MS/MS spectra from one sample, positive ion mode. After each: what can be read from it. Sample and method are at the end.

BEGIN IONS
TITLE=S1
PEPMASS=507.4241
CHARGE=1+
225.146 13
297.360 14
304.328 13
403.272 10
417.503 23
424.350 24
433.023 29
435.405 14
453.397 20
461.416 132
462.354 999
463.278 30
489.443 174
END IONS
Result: Ranked ion formulas (unconfirmed): C28H59O7+ 0.39. Observed at 2804 s.

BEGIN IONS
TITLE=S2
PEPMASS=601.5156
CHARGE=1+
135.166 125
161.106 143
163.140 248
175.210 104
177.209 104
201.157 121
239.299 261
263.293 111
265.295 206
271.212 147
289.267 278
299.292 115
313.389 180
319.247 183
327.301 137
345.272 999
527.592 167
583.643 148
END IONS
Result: Composition C39H69O4+; not identified further. This scan alone may not settle the call. Observed at 2806 s.

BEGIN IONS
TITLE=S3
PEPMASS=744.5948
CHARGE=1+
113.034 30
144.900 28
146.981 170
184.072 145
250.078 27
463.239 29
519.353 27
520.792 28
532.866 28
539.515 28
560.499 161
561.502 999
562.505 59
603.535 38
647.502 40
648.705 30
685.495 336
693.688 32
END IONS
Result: Ion formula probably C42H82NO9+. This scan alone may not settle the call. Some main peaks are unassigned, so the spectrum may be mixed. Observed at 2814 s.

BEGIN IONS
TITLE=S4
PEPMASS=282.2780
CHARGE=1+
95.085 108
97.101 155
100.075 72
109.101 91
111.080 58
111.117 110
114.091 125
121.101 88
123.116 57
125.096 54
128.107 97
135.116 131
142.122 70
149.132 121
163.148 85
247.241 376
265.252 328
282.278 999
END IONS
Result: Mass differences fit NH3 to 265.252, H2O + NH3 to 247.241. A weak lead: FA 18:1 amide, C18H35NO, [M+H]+. Observed at 2820 s.

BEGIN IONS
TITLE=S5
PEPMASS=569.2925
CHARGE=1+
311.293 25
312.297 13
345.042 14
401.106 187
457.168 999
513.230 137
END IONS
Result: Mass differences fit C4H8 to 513.230. Ranked ion formulas (unconfirmed): C29H45O11+ 0.78. If right, neutral C29H44O11, [M+H]+. Observed at 2821 s.

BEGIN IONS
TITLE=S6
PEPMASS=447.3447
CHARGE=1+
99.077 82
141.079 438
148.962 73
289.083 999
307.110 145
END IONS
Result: Ion formula probably C28H47O4+. Some main peaks are unassigned, so the spectrum may be mixed. Observed at 2826 s.

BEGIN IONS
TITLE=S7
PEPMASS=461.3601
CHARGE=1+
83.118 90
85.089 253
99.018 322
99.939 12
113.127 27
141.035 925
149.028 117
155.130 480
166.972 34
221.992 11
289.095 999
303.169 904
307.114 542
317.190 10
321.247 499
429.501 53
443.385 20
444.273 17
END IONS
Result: Ion formula probably C29H49O4+. This ion alone may not settle the call. Some main peaks are unassigned, so the spectrum may be mixed. Observed at 2827 s.

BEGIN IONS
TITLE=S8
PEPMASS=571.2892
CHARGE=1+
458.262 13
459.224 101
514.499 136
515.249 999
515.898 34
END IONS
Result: Ion formula probably C27H50NaO7P2+. This scan alone may not settle the call. Observed at 2827 s.

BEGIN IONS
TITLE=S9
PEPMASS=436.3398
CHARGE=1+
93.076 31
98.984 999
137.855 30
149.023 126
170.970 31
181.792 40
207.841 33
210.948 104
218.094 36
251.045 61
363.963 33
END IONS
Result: Ion formula probably C26H46NO4+. Some main peaks are unassigned, so the spectrum may be mixed. Observed at 2827 s.

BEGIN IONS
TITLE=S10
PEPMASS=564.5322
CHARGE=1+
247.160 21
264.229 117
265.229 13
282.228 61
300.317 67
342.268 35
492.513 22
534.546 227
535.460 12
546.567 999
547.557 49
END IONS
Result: Ion formula probably C36H70NO3+. This scan alone may not settle the call. Some main peaks are unassigned, so the spectrum may be mixed. Observed at 2831 s.

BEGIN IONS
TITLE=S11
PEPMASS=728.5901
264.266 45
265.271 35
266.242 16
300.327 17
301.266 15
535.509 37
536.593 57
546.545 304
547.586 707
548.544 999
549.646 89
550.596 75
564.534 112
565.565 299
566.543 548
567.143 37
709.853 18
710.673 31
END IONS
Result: Ion formula probably C42H80NO8+. The selected precursor is its M+2 isotope peak. Observed at 2836 s.

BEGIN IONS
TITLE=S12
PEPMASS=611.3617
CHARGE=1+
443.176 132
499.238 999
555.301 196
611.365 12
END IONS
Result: Mass differences fit C4H8 to 555.301. Ion formula probably C40H52O3P+. Likely class: Benzene and substituted derivatives. Observed at 2839 s.
Chance of each structure for C40H51O3P [M+H]+: 0.10 CC(C)(C)c1ccc(OP(Oc2ccc(-c3ccccc3)cc2)Oc2ccc(C(C)(C)C)cc2C(C)(C)C)c(C(C)(C)C)c1 (in silico) | 0.90 other

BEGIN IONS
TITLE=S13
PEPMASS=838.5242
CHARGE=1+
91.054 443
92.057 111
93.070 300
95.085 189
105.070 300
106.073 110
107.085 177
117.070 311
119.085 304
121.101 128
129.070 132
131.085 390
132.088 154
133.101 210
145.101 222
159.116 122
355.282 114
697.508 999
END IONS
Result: Mass differences fit C2H8NO4P to 697.508. Ion formula probably C49H75NO8P+. The selected precursor is its M+2 isotope peak. Observed at 2844 s.

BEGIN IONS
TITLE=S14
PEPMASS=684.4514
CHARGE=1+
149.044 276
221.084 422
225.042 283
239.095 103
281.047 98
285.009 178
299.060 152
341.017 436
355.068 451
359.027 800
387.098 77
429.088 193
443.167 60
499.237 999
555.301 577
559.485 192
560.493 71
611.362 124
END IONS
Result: Likely siloxane background ion. Observed at 2856 s.

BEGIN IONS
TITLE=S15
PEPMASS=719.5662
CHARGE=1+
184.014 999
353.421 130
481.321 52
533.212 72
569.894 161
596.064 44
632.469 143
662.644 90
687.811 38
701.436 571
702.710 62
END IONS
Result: Ion formula probably C39H80N2O7P+. This scan alone may not settle the call. Observed at 2859 s.

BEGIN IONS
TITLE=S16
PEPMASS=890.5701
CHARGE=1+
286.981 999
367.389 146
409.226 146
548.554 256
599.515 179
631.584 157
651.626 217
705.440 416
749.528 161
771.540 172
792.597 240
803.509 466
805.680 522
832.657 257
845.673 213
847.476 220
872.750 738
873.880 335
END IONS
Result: Mass differences fit H3PO4 to 792.597. Ion formula probably C46H85NO13P+. This ion alone may not settle the call. Observed at 2860 s.

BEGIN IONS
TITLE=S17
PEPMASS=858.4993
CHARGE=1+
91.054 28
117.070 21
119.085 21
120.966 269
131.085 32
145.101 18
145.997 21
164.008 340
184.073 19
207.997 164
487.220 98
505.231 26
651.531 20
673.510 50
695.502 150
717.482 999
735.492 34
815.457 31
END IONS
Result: Mass differences fit C2H8NO4P to 717.482. Probably PE 44:12, C49H74NO8P, as [M+Na]+. Observed at 2861 s.

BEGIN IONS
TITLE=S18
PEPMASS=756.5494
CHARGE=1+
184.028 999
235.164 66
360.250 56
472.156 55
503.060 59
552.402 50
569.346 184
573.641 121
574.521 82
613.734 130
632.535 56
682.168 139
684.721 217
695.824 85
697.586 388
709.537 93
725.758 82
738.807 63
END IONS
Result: C42H79NO8P+; most likely C42H78NO8P as [M+H]+. No structure assigned. Observed at 2867 s.

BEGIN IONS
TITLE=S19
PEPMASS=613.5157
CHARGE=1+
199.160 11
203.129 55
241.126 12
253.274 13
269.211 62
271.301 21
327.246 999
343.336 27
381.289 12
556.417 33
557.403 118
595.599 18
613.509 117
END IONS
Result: Ion formula probably C40H69O4+. This scan alone may not settle the call. Some main peaks are unassigned, so the spectrum may be mixed. Observed at 2867 s.

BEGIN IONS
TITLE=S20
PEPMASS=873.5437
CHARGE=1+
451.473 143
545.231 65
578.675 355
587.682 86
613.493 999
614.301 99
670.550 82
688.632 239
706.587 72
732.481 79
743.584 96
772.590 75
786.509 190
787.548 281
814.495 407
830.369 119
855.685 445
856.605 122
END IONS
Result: Mass differences fit C3H2O3 to 787.548. A weak lead: PI 37:4, C46H81O13P, [M+H]+. This scan alone may not settle the call. Observed at 2869 s.

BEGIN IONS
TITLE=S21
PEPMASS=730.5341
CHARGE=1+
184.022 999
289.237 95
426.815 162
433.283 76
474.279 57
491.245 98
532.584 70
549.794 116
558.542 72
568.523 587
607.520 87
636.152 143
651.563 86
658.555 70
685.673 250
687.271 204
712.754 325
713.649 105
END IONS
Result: Ion formula probably C40H77NO8P+. This scan alone may not settle the call. Observed at 2871 s.

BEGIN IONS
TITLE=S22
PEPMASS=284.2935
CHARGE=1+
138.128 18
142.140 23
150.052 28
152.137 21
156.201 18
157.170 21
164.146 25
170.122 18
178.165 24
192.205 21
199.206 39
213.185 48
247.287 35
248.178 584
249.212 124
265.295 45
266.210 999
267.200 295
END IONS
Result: Ion formula probably C18H38NO+. Some main peaks are unassigned, so the spectrum may be mixed. Observed at 2873 s.

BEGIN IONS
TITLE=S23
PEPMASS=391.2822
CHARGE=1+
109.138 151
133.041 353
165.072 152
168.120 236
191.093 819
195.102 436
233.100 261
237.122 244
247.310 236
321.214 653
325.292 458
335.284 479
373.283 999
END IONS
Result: Ion formula probably C24H39O4+. This scan alone may not settle the call. Observed at 2874 s.

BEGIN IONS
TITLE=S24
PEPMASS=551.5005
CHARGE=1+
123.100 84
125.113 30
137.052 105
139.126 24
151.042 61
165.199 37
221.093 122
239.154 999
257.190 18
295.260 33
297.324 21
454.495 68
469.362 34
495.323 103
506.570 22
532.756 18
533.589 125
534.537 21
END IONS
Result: Ion formula probably C35H67O4+. This scan alone may not settle the call. Observed at 2876 s.

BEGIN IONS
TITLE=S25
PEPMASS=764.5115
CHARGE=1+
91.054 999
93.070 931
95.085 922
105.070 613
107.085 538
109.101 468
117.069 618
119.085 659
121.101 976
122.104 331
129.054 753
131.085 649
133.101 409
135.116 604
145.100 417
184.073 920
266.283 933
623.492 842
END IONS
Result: Mass differences fit C2H8NO4P to 623.492. Ion formula probably C43H73NO8P+. The selected precursor is its M+2 isotope peak. Observed at 2876 s.

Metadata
Organism: Mus musculus
Acquired on: LTQ Orbitrap Velos
Run details: treatment: wild-type West Nile virus; extract: MPLEx chloroform/methanol, lipid phase; method: LC-MS/MS lipidomics, positive mode, C18 150 mm; time: 4 days; strain: C57BL/6J; material: brain cortex
Data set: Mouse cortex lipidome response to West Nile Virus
Keywords: omics, lipidomics, WNV
